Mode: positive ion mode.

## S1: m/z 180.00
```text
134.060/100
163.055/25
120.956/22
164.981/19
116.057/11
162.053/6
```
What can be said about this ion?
Likely inorganic or metal-containing ion. A better scan would help confirm this. Retention 2.9 min.

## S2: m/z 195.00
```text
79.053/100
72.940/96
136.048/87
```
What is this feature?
Likely inorganic or metal-containing ion. A better scan would help confirm this. The spectrum may be mixed. Retention 2.9 min.

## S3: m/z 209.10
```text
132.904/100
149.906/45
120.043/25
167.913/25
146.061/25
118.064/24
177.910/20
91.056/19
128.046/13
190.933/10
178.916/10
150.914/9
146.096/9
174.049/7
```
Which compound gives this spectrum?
Likely inorganic or metal-containing ion. Retention 2.9 min.

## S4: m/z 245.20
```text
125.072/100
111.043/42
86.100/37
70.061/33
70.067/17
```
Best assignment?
Likely inorganic or metal-containing ion. A better scan would help confirm this. Retention 2.9 min.

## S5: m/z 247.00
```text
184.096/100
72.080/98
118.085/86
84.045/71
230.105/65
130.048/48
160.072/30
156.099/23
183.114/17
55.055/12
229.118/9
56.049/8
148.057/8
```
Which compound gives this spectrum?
Likely inorganic or metal-containing ion. A better scan would help confirm this. Retention 2.9 min.

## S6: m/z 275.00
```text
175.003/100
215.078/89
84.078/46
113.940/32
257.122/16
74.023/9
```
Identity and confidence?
Likely inorganic or metal-containing ion. A better scan would help confirm this. Retention 2.9 min.

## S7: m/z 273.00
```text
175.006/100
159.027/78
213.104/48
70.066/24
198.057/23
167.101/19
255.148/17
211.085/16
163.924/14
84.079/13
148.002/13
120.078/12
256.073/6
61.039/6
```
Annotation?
Likely inorganic or metal-containing ion. A better scan would help confirm this. Retention 2.9 min.

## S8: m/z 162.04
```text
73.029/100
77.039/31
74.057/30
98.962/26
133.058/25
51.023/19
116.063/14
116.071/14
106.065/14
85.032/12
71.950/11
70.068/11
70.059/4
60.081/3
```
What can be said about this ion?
Low-mass fragments fit 73.029 C3H5O2+. Retention 2.9 min.

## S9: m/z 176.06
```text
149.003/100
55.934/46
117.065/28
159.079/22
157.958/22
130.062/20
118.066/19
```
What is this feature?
Likely inorganic or metal-containing ion. A better scan would help confirm this. Retention 2.9 min.

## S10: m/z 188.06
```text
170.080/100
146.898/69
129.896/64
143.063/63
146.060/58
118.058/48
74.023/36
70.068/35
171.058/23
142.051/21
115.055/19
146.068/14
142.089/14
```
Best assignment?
Likely inorganic or metal-containing ion. A better scan would help confirm this. Retention 2.9 min.

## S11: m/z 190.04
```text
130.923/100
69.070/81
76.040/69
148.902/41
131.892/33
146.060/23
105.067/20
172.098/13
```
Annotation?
Likely inorganic or metal-containing ion. A better scan would help confirm this. Retention 2.9 min.

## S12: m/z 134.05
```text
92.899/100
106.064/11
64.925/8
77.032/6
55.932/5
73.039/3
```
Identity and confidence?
Likely inorganic or metal-containing ion. Retention 2.9 min.

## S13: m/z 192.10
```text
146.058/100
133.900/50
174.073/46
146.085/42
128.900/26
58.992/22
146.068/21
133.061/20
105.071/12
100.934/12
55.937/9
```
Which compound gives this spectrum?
Likely inorganic or metal-containing ion. A better scan would help confirm this. Retention 2.9 min.

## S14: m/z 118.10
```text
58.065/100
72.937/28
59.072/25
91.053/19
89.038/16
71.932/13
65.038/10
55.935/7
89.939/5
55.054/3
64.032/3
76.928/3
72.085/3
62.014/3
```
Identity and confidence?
No confident match or formula. Retention 2.9 min.

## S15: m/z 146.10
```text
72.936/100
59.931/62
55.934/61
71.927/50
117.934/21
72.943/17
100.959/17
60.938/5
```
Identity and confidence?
Likely inorganic or metal-containing ion. Retention 2.9 min.

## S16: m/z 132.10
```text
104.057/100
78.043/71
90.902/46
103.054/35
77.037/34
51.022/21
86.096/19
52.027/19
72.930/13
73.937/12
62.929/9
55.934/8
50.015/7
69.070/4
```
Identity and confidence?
Low-mass fragments fit 86.096 C5H12N+. The spectrum may be mixed. Retention 2.9 min.

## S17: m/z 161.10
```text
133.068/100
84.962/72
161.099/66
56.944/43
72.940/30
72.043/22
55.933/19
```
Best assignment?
Likely inorganic or metal-containing ion. A better scan would help confirm this. Retention 2.9 min.

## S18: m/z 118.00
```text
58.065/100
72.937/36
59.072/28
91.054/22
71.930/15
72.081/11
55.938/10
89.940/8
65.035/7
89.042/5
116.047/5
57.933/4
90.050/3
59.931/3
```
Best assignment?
Likely inorganic or metal-containing ion. A better scan would help confirm this. Retention 2.9 min.

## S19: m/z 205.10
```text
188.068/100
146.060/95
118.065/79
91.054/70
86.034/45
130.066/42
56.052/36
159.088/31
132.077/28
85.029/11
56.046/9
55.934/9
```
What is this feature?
Likely inorganic or metal-containing ion. A better scan would help confirm this. Retention 2.9 min.

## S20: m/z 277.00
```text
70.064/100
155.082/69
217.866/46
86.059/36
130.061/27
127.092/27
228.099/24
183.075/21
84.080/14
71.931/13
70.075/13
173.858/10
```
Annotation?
Likely inorganic or metal-containing ion. A better scan would help confirm this. Retention 2.9 min.

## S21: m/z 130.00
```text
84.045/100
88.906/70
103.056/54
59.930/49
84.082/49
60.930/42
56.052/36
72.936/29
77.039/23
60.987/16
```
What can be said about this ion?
Likely inorganic or metal-containing ion. A better scan would help confirm this. Retention 2.9 min.

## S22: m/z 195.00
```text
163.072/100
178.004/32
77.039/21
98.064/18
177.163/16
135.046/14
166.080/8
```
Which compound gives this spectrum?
Likely inorganic or metal-containing ion. A better scan would help confirm this. Retention 2.9 min.

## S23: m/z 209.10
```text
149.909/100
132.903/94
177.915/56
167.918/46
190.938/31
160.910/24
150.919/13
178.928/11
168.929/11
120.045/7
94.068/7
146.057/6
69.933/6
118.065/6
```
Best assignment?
Likely inorganic or metal-containing ion. Retention 2.9 min.

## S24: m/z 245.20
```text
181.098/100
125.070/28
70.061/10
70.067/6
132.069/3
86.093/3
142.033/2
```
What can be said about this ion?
Likely inorganic or metal-containing ion. A better scan would help confirm this. Retention 2.9 min.

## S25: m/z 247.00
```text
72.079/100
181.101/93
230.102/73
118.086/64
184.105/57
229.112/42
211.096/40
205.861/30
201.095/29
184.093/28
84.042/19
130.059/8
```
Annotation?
Likely inorganic or metal-containing ion. A better scan would help confirm this. Retention 2.9 min.

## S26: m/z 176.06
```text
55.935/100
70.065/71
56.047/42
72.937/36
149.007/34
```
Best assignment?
Likely inorganic or metal-containing ion. A better scan would help confirm this. Retention 2.9 min.

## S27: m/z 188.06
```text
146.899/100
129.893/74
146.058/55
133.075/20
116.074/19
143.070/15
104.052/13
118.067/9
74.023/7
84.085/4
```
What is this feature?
Likely inorganic or metal-containing ion. A better scan would help confirm this. Retention 2.9 min.

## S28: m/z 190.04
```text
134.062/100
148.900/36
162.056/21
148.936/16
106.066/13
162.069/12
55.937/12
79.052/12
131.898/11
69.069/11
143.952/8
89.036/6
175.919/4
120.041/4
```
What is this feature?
Likely inorganic or metal-containing ion. A better scan would help confirm this. Retention 2.9 min.

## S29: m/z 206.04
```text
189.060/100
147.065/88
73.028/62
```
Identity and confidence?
Likely siloxane background ion. A better scan would help confirm this. Retention 2.9 min.

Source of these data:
Organism: Mus musculus
MS platform: ABI Sciex 5600 TripleTOF
Genotype: wild type
Treatment: none (chow diet)
Material: serum
Sample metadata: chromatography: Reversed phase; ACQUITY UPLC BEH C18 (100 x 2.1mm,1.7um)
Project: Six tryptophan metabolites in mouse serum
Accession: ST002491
